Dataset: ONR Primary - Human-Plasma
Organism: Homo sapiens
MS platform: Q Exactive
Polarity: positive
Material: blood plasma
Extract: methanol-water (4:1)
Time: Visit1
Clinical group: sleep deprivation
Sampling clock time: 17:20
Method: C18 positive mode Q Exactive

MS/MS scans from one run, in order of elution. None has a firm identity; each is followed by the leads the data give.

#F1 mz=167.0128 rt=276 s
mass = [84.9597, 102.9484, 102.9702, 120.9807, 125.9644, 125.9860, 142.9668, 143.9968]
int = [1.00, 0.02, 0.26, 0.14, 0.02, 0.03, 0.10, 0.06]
Reads as inorganic or metal-containing ion.

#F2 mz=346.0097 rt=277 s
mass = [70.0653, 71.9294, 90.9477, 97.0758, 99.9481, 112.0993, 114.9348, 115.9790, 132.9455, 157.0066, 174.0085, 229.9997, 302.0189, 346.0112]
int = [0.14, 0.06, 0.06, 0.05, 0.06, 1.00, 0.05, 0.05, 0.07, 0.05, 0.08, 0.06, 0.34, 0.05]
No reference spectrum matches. Formula: undetermined. Losses from the precursor: CO2 to 302.0189. Fragments with one fitting formula: 97.0758 C5H9N2+, 70.0653 C4H8N+.

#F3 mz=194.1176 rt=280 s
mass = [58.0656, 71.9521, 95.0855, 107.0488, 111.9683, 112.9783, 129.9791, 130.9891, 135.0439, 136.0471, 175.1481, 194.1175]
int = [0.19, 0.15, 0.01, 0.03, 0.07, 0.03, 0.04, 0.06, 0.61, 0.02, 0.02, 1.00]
Ion C11H16NO2+, likely [M]+ of C11H16NO2; structure open.
Assigned peaks: m/z 58.0656 C3H8N+ | m/z 107.0488 C7H7O+ (C4H9NO lost) | m/z 135.0439 C8H7O2+ (C3H9N lost) | m/z 194.1175 C11H16NO2+ precursor
Possible structures for C11H16NO2 [M]+ (probability): (4-carboxyphenyl)methyl-trimethylazanium, C[N+](C)(C)Cc1ccc(C(=O)O)cc1, p=0.48 | (3-carboxyphenyl)methyl-trimethylazanium, C[N+](C)(C)Cc1cccc(C(=O)O)c1, p=0.03 | not listed, p=0.49

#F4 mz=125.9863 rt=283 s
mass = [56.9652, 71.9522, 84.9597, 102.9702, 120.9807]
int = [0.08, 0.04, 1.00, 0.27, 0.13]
Probably not a sample metabolite as such: calcium adduct ion, CaC3H4NO2+.

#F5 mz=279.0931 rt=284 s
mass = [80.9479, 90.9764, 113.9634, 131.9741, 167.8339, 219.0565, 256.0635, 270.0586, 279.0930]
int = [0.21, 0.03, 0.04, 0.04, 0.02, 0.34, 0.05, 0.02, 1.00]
Ion formula C18H16OP+; adduct and structure open.

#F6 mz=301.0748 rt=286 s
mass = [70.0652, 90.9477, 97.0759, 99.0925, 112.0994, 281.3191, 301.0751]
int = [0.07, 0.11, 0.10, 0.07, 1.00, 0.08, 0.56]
Best ion formula, uncertain: C14H13N4O2S+. A better scan would help confirm this.

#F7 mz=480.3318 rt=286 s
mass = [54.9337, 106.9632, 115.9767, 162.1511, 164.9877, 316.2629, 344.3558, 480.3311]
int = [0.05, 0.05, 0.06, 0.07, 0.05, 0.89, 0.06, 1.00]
Best ion formula, uncertain: C27H46NO6+.
Assigned peaks: m/z 316.2629 C21H34NO+ | m/z 480.3311 C27H46NO6+ precursor

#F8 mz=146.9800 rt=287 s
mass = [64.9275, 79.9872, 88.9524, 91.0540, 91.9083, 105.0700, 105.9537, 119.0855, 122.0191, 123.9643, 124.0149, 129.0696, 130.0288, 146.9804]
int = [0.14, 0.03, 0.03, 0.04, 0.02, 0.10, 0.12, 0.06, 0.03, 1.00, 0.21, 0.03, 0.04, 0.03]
Reads as inorganic or metal-containing ion. A better scan would help confirm this.

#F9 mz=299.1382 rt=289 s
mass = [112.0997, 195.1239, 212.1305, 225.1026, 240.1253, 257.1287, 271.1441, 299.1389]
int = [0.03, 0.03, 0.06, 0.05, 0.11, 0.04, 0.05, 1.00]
Ion C17H19N2O3+, likely [M+H]+ of C17H18N2O3; structure open. A better scan would help confirm this.
Assigned peaks: m/z 212.1305 C14H16N2+• | m/z 225.1026 C14H13N2O+ (C3H6O2 lost) | m/z 240.1253 C15H16N2O+• | m/z 257.1287 C15H17N2O2+ (C2H2O lost) | m/z 271.1441 C16H19N2O2+ (CO lost) | m/z 299.1389 C17H19N2O3+ precursor

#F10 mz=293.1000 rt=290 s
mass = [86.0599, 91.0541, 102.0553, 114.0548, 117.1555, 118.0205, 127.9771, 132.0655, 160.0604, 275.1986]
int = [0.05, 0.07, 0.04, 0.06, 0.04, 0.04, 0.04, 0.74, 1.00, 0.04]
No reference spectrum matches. Formula: undetermined. Fragments with one fitting formula: 160.0604 C6H10NO4+, 132.0655 C5H10NO3+, 114.0548 C5H8NO2+, 91.0541 C7H7+.

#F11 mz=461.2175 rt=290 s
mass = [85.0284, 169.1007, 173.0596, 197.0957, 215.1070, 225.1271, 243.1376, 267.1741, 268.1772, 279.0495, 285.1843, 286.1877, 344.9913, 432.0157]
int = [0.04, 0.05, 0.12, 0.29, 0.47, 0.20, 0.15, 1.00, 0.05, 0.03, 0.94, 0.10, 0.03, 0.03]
Ion C25H33O8+, likely [M+H]+ of C25H32O8; structure open.
Assigned peaks: m/z 169.1007 C13H13+ | m/z 173.0596 C11H9O2+ | m/z 197.0957 C14H13O+ | m/z 215.1070 C14H15O2+ | m/z 225.1271 C16H17O+ | m/z 243.1376 C16H19O2+ | m/z 267.1741 C19H23O+ | m/z 285.1843 C19H25O2+

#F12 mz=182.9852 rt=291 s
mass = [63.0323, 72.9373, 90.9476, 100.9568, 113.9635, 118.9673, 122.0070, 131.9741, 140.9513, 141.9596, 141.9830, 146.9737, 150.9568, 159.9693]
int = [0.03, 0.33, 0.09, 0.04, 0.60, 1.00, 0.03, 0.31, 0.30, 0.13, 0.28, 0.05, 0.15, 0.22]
Reads as inorganic or metal-containing ion.

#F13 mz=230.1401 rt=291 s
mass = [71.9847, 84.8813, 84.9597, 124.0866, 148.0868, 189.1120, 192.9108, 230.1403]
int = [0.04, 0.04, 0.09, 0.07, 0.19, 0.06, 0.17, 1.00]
Best ion formula, uncertain: C12H16N5+.

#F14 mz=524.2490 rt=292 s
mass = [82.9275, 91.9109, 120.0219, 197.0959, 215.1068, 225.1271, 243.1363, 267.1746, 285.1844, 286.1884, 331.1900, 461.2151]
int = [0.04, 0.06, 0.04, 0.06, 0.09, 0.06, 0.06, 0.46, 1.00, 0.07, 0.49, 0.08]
Ion C26H38NO10+, likely [M+NH4]+ of C26H34O10; structure open. Class: Prenol lipids.
Assigned peaks: m/z 197.0959 C14H13O+ | m/z 215.1068 C14H15O2+ | m/z 225.1271 C16H17O+ | m/z 267.1746 C19H23O+ | m/z 285.1844 C19H25O2+ | m/z 331.1900 C20H27O4+ | m/z 461.2151 C25H33O8+ (CH5NO2 lost)

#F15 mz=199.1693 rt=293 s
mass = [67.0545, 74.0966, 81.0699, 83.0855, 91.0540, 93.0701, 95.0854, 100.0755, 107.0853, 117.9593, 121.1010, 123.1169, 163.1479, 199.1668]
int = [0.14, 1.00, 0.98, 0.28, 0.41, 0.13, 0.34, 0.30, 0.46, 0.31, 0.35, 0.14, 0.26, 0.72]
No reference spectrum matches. Formula: undetermined. Losses from the precursor: 2 H2O to 163.1479. Fragments with one fitting formula: 123.1169 C9H15+, 95.0854 C7H11+, 83.0855 C6H11+, 81.0699 C6H9+, 67.0545 C5H7+.

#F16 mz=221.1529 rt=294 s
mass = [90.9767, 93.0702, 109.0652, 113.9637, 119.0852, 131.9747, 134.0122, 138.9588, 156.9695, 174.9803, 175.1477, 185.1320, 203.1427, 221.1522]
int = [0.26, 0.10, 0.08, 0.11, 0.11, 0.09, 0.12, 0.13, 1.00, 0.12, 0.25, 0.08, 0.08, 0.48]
Ion formula C14H21O2+; adduct and structure open. A better scan would help confirm this. Much of the strong signal is not assigned to this ion.

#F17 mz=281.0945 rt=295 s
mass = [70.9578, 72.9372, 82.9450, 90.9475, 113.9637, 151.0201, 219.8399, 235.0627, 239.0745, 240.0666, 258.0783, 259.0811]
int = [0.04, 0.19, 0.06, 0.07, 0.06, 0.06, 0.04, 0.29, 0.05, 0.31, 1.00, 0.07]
Probably not a sample metabolite as such: iron adduct ion, FeC12H21N2O2+.

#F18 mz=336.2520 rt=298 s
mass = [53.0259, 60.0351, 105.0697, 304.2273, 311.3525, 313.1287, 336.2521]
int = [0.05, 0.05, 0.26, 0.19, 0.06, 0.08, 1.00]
Best ion formula, uncertain: C20H34NO3+.
Assigned peaks: m/z 105.0697 C8H9+ | m/z 304.2273 C19H30NO2+ (CH4O lost) | m/z 336.2521 C20H34NO3+ precursor

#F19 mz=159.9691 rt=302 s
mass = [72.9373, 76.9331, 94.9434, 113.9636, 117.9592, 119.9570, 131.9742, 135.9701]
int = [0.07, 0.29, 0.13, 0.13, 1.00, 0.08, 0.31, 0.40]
Reads as inorganic or metal-containing ion.

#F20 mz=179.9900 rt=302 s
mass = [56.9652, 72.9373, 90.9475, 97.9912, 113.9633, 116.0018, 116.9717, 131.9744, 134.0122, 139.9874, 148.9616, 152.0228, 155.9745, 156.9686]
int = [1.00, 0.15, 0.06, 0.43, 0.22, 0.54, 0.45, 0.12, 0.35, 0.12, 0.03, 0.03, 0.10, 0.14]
Reads as inorganic or metal-containing ion.

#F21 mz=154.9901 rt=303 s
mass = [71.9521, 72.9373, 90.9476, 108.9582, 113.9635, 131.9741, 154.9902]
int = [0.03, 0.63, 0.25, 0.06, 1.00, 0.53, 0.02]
Reads as inorganic or metal-containing ion.

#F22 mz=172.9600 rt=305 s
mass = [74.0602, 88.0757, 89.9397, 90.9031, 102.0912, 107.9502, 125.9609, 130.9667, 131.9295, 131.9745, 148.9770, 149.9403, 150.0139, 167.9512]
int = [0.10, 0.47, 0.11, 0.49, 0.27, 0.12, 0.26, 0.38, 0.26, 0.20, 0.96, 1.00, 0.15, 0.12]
Reads as inorganic or metal-containing ion.

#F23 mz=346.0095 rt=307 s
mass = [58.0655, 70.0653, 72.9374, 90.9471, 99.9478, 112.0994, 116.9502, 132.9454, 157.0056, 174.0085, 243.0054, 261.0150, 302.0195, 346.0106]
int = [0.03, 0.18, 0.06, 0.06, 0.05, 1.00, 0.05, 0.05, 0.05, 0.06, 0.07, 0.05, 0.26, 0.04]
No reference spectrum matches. Formula: undetermined. Losses from the precursor: CO2 to 302.0195. Fragments with one fitting formula: 70.0653 C4H8N+.

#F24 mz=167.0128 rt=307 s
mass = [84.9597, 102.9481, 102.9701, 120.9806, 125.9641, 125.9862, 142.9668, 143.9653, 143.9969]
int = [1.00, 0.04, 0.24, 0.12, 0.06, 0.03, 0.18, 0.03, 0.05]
Reads as inorganic or metal-containing ion.

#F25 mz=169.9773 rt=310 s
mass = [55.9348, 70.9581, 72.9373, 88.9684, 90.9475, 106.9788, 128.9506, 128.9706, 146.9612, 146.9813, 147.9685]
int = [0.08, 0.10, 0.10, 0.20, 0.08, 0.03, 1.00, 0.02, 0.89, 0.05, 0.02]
Reads as inorganic or metal-containing ion.

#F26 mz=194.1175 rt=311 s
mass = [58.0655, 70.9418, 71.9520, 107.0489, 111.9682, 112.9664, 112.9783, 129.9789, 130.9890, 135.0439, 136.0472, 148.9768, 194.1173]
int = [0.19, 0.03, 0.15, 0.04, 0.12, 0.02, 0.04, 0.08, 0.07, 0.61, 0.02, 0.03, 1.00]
Ion C11H16NO2+, likely [M]+ of C11H16NO2; structure open.
Assigned peaks: m/z 58.0655 C3H8N+ | m/z 107.0489 C7H7O+ (C4H9NO lost) | m/z 135.0439 C8H7O2+ (C3H9N lost) | m/z 194.1173 C11H16NO2+ precursor
Possible structures for C11H16NO2 [M]+ (probability): (4-carboxyphenyl)methyl-trimethylazanium, C[N+](C)(C)Cc1ccc(C(=O)O)cc1, p=0.48 | (3-carboxyphenyl)methyl-trimethylazanium, C[N+](C)(C)Cc1cccc(C(=O)O)c1, p=0.03 | not listed, p=0.49

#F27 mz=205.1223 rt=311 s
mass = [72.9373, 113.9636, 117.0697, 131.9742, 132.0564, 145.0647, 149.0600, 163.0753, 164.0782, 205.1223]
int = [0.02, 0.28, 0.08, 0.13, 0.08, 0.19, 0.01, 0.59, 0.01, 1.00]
Best ion formula, uncertain: C13H17O2+.
Assigned peaks: m/z 117.0697 C9H9+ (C4H8O2 lost) | m/z 132.0564 C9H8O+• | m/z 145.0647 C10H9O+ (C3H8O lost) | m/z 163.0753 C10H11O2+ (C3H6 lost) | m/z 205.1223 C13H17O2+ precursor

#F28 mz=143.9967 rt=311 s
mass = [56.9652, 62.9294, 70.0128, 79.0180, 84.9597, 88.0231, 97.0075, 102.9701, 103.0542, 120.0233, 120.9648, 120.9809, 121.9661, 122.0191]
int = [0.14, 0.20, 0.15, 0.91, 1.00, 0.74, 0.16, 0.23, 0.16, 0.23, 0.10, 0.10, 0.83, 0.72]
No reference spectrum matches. Formula: undetermined. Fragments with one fitting formula: 79.0180 C5H3O+.

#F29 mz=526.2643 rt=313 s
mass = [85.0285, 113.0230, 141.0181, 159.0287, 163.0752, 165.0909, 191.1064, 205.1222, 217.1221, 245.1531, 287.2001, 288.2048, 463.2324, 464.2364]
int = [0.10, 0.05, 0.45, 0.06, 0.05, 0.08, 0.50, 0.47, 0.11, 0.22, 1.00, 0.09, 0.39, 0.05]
Ion C26H40NO10+, likely [M+NH4]+ of C26H36O10; structure open.
Assigned peaks: m/z 85.0285 C4H5O2+ | m/z 113.0230 C5H5O3+ | m/z 141.0181 C6H5O4+ | m/z 159.0287 C6H7O5+ | m/z 163.0752 C10H11O2+ | m/z 165.0909 C10H13O2+ | m/z 191.1064 C12H15O2+ | m/z 205.1222 C13H17O2+ | m/z 217.1221 C14H17O2+ | m/z 245.1531 C16H21O2+ | m/z 287.2001 C19H27O2+ | m/z 463.2324 C25H35O8+ (CH5NO2 lost)
